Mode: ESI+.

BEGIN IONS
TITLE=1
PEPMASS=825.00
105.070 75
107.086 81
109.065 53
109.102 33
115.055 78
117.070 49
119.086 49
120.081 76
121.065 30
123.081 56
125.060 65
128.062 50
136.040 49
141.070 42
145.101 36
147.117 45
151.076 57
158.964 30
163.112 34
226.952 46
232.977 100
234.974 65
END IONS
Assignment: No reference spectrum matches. Formula: undetermined. Fragments with one fitting formula: 163.112 C11H15O+, 147.117 C11H15+, 145.101 C11H13+, 141.070 C11H9+, 125.060 C7H9O2+, 123.081 C8H11O+, 121.065 C8H9O+, 120.081 C8H10N+, 119.086 C9H11+, 117.070 C9H9+, 115.055 C9H7+, 109.102 C8H13+, 109.065 C7H9O+, 107.086 C8H11+, 105.070 C8H9+. Possible markers: 120.081 (phenylalanine immonium). Retention time: 9.8 min.

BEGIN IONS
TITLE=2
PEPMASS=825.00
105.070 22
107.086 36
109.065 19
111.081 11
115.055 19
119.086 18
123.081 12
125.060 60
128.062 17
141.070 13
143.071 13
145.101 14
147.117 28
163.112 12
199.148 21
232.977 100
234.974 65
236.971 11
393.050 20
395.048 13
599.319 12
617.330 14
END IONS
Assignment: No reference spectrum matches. Formula: undetermined. Fragments with one fitting formula: 163.112 C11H15O+, 147.117 C11H15+, 145.101 C11H13+, 143.071 C7H11O3+, 141.070 C11H9+, 125.060 C7H9O2+, 123.081 C8H11O+, 119.086 C9H11+, 115.055 C9H7+, 111.081 C7H11O+, 109.065 C7H9O+, 107.086 C8H11+, 105.070 C8H9+. Retention time: 9.8 min.

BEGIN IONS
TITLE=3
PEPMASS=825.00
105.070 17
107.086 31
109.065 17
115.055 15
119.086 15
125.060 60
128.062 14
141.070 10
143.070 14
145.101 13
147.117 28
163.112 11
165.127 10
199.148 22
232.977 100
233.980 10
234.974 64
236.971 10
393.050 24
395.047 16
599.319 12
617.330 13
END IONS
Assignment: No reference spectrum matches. Formula: undetermined. Fragments with one fitting formula: 165.127 C11H17O+, 163.112 C11H15O+, 147.117 C11H15+, 145.101 C11H13+, 143.070 C7H11O3+, 141.070 C11H9+, 125.060 C7H9O2+, 119.086 C9H11+, 115.055 C9H7+, 109.065 C7H9O+, 107.086 C8H11+, 105.070 C8H9+. Retention time: 9.8 min.

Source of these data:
Mass spectrometer: Q Exactive HF
Preparation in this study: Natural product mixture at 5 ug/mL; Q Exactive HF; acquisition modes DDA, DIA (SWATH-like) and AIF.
Method: all-ion fragmentation (AIF), Q Exactive HF
Material: mixture of natural product standards
Run type: standard
Dose: 5 ug/mL
Data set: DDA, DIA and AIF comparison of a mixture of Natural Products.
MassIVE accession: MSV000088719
